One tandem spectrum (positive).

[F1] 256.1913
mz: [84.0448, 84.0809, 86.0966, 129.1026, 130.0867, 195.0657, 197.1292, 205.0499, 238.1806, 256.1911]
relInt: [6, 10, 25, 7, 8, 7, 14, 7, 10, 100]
ann: ["C4H6NO+ loss of C10H20O2", "C5H10N+ loss of C9H16O3", "C5H12N+ loss of C9H14O3", null, "C6H12NO2+ loss of C8H14O", null, null, null, "C14H24NO2+ loss of H2O", "C14H26NO3+ precursor"]
Interpretation: Likely formula C14H25NO3 ([M+H]+, ion C14H26NO3+). Eluted at 132 s.
Possible structures for C14H25NO3 [M+H]+ (probability): 0.07 C=C(C)C(=O)C(CC(C)C)NC(=O)OC(C)(C)C; 0.03 (2,2-dimethyl-5-oxohexyl) piperidine-1-carboxylate, CC(=O)CCC(C)(C)COC(=O)N1CCCCC1; 0.90 something else

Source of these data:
Instrument: maXis II
Run type: standard
Data set: Foodomics - Workshop Dataset
